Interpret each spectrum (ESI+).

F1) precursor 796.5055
Dominant (> 50 %): m/z 184.0720
Intermediate (10–50 %): m/z 796.5039 [precursor] 794.6002 793.5895 783.5639 782.5629 729.5239 728.5176 545.4502 523.4694 185.0735 146.9819
Minor (≤ 10 %): m/z 794.5369 794.4923 793.5287 792.5725 792.5025 788.6284 784.5587 754.5386 726.5466 725.5720 670.4468 628.5320 [C40H70NO4+] 622.4933 621.4874 542.4845 524.4849 441.2311 186.0800 124.9970
Assignment: Best ion formula, uncertain: C41H76NNaO10P+. Another ion of the same compound would help confirm this. It comes off at 970 s.

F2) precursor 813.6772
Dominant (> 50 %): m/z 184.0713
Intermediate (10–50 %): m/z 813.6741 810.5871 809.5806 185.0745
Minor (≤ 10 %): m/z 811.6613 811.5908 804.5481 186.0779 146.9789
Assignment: The ion is C47H94N2O6P+. It comes off at 959 s.

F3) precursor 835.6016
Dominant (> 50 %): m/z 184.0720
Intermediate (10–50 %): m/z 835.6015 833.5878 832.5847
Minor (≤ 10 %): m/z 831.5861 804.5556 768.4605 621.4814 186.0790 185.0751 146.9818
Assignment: Likely the lipid PC 40:6 (C48H84NO8P, [M+H]+). The selected precursor is its M+1 isotope peak. It comes off at 953 s.

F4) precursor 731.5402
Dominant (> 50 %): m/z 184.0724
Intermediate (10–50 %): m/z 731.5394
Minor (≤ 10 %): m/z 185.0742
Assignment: The ion is C40H77NO8P+. Likely class: Glycerophospholipids. The selected precursor is its M+1 isotope peak. It comes off at 953 s.

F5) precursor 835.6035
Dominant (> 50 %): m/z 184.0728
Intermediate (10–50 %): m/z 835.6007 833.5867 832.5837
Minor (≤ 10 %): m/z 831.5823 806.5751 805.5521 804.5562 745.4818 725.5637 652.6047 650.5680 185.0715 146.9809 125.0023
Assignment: Likely the lipid PC 40:6 (C48H84NO8P, [M+H]+). The selected precursor is its M+1 isotope peak. It comes off at 955 s.

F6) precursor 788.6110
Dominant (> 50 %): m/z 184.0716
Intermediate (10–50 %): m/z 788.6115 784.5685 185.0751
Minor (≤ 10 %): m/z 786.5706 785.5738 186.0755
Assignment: Likely the lipid PC 36:1 (C44H86NO8P, [M+H]+). This scan alone may not settle the call. It comes off at 957 s.

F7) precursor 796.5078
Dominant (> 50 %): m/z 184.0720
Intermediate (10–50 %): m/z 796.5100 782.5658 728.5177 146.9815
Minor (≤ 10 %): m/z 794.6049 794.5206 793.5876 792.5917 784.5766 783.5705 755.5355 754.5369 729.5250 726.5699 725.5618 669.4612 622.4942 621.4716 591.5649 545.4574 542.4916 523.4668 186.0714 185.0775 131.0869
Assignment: Best ion formula, uncertain: C41H76NNaO10P+. Another ion of the same compound would help confirm this. It comes off at 969 s.

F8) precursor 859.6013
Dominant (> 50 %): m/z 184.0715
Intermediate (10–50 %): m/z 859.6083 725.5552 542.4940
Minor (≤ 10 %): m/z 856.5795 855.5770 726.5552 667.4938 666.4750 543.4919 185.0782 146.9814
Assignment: Likely the lipid PC 42:8 (C50H84NO8P, [M+H]+). The selected precursor is its M+1 isotope peak. It comes off at 939 s.

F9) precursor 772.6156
Dominant (> 50 %): m/z 184.0722
Intermediate (10–50 %): m/z 772.6210 [precursor] 770.5654 754.5347 728.5198 146.9824
Minor (≤ 10 %): m/z 769.5876 755.5427 735.5641 733.5629 732.5518 730.5189 729.5120 708.5355 707.5351 706.5347 635.5314 [C36H76O6P+] 628.5421 [C37H75NO4P+] 627.5356 [C41H71O4+] 621.4897 523.4727 [C33H63O4+] 313.2704 195.0082 186.0762 185.0744 164.0070 124.9986
Assignment: Likely the lipid PC O-36:2 (C44H86NO7P, [M+H]+). It comes off at 970 s.

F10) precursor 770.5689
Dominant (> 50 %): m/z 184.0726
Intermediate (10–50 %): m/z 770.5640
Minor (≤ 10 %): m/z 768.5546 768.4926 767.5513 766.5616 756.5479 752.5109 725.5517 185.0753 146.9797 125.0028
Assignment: Likely formula C43H80NO8P ([M+H]+, ion C43H81NO8P+). Likely class: Glycerophospholipids. It comes off at 949 s.

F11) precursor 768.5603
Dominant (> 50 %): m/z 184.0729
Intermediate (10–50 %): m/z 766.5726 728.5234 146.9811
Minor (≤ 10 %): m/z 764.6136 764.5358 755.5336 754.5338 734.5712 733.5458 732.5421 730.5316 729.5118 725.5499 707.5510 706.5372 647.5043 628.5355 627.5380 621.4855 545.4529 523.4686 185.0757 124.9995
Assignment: Best ion formula, uncertain: C40H81NO10P+. The selected precursor is its M+2 isotope peak. It comes off at 970 s.

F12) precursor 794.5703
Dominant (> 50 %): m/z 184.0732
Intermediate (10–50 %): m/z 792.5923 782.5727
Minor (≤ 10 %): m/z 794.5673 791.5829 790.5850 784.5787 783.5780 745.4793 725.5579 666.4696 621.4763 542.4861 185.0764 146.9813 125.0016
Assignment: Likely formula C45H80NO8P ([M+H]+, ion C45H81NO8P+). Likely class: Glycerophospholipids. This scan alone may not settle the call. It comes off at 950 s.

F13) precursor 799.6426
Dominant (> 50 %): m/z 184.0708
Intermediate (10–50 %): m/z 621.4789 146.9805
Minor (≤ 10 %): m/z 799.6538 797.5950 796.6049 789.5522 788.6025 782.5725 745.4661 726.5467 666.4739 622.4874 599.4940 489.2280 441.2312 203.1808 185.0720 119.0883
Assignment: Best ion formula, uncertain: C46H89NO7P+. The selected precursor is its M+1 isotope peak. It comes off at 959 s.

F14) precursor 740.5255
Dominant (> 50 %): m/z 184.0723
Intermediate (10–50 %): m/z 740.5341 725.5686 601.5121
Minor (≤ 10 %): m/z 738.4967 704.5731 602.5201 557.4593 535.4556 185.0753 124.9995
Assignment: Likely the lipid PE 36:4 (C41H74NO8P, [M+H]+). It comes off at 949 s.

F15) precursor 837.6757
Dominant (> 50 %): m/z 184.0725
Intermediate (10–50 %): m/z 835.6254 835.5919 834.5953 833.5900 185.0741
Minor (≤ 10 %): m/z 805.5558 804.5321 783.5760 768.4775 725.5576 [C39H79N2NaO6P+] 654.6403 652.6091 146.9824
Assignment: Best ion formula, uncertain: C47H95N2NaO6P+. Another ion of the same compound would help confirm this. It comes off at 948 s.

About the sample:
Species: Homo sapiens
MS platform: maXis
Sample: clinical group: cystic fibrosis; extract: ethyl acetate:methanol:water 2:2:1; material: lung tissue
Dataset: Cystic Fibrosis Human lung tissue
